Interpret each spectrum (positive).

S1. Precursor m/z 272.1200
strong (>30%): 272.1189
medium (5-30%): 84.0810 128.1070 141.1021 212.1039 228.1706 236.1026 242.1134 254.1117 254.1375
Low-mass fragments fit 141.1021 C7H13N2O+, 84.0810 C5H10N+. Elutes at 0.4 min.

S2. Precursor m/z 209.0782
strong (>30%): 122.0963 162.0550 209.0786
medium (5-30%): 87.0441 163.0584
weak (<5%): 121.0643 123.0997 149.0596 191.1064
Composition C9H14NaO4+; not identified further. Another ion of the same compound would help confirm this. Elutes at 0.8 min.

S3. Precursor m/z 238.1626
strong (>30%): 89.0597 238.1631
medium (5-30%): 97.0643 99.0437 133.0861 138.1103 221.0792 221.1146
Not annotated. Elutes at 0.9 min.

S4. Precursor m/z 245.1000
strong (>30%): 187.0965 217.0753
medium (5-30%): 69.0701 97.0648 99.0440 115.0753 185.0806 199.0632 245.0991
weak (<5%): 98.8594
Low-mass fragments fit 115.0753 C6H11O2+, 99.0440 C5H7O2+, 97.0648 C6H9O+, 69.0701 C5H9+. Elutes at 1.0 min.

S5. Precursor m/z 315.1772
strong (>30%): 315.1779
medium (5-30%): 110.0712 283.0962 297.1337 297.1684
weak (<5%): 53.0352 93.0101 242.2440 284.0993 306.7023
Tentative composition C14H28NaO6+. Elutes at 1.0 min.

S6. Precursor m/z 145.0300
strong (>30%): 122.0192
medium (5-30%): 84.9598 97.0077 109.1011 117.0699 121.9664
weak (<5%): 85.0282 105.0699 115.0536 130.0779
No confident match or formula. Elutes at 1.3 min.

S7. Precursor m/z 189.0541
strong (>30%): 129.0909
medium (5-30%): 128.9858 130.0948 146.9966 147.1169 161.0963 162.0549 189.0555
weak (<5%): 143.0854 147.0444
Tentative composition C11H9O3+. Another ion of the same compound would help confirm this. Some main peaks are unassigned, so the spectrum may be mixed. Elutes at 1.5 min.

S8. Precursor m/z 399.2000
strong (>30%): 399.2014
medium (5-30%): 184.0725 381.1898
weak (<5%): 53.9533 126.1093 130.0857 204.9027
Candidate ion formulas, none certain: C19H28N4NaO4+ (score 0.15, explains 61%). Neutral losses: H2O to 381.1898. Low-mass fragments fit 130.0857 C6H12NO2+. Elutes at 2.2 min.

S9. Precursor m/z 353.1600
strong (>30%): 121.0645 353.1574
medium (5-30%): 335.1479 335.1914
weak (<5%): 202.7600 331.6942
Candidate ion formulas, none certain: C18H25O7+ (score 0.65, explains 58%); C19H21N4O3+ (score 0.16, explains 40%). The first would be C18H24O7 as [M+H]+. Assuming C18H25O7+: main product ions: 335.1479 C18H23O6+, 121.0645 C8H9O+. Elutes at 2.3 min.

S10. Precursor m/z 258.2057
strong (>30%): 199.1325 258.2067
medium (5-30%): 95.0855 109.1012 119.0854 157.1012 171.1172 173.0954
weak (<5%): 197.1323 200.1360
Tentative composition C14H28NO3+. (p = 0.82). Elutes at 3.3 min.
Peak formulas, by exact mass: 258.2067 precursor | 199.1325 C11H19O3+ (loss of C3H9N) | 119.0854 C9H11+ | 109.1012 C8H13+ | 95.0855 C7H11+

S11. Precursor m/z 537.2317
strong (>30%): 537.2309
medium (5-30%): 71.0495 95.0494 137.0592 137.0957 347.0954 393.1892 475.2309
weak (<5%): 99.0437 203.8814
Ion C25H38NaO11+, likely [M+Na]+ of C25H38O11; structure open. A better scan would help confirm this. (p = 0.71). Elutes at 3.5 min.
Possible structures for C25H38O11 [M+Na]+ (probability): CC1=CC(=O)CC(C)(C)C1C=CC(C)OC1OC(COC(=O)CC(C)(O)CC(=O)O)C(O)C(O)C1O (in silico) 0.10 | not listed 0.90
Peak formulas, by exact mass: 537.2309 precursor | 475.2309 C24H36NaO8+ (loss of CH2O3) | 393.1892 C19H30NaO7+ | 347.0954 C12H20NaO10+ | 137.0957 C9H13O+ | 137.0592 C8H9O2+ | 99.0437 C5H7O2+ | 95.0494 C6H7O+ | 71.0495 C4H7O+

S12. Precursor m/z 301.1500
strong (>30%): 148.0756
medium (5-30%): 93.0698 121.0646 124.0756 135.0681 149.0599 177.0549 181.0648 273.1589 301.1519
Candidate ion formulas, none certain: C12H21N4O5+ (score 0.58, explains 66%). The first would be C12H20N4O5 as [M+H]+. Assuming C12H21N4O5+: main product ions: 177.0549 C10H9O3+, 149.0599 C9H9O2+, 148.0756 C9H10NO+, 124.0756 C7H10NO+, 121.0646 C8H9O+, 93.0698 C7H9+. Elutes at 3.6 min.

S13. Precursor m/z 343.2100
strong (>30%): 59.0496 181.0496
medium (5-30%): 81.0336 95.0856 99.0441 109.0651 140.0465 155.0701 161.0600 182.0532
Ion C18H31O6+, likely [M+H]+ of C18H30O6; structure open. (p = 0.75). Elutes at 3.7 min.
Peak formulas, by exact mass: 181.0496 C9H9O4+ | 161.0600 C10H9O2+ | 155.0701 C8H11O3+ | 109.0651 C7H9O+ | 99.0441 C5H7O2+ | 95.0856 C7H11+ | 81.0336 C5H5O+ | 59.0496 C3H7O+

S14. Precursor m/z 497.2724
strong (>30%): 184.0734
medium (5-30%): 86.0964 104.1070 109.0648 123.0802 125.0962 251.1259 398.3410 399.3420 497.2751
Low-mass fragments fit 125.0962 C8H13O+, 109.0648 C7H9O+, 104.1070 C5H14NO+, 86.0964 C5H12N+. Elutes at 3.8 min.

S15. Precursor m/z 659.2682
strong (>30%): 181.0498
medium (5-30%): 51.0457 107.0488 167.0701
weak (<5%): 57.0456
Tentative composition C34H43O13+. (p = 0.89). Elutes at 3.8 min.
Peak formulas, by exact mass: 181.0498 C9H9O4+ | 167.0701 C9H11O3+ | 107.0488 C7H7O+

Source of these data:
Organism: Homo sapiens
Instrument: Q Exactive
Method: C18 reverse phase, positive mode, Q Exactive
Time: visit 1
Extract: ethanol-water (9:1)
Material: stool
Treatment: sleep restriction/sleep loss
Study: ONR Primary - Stool
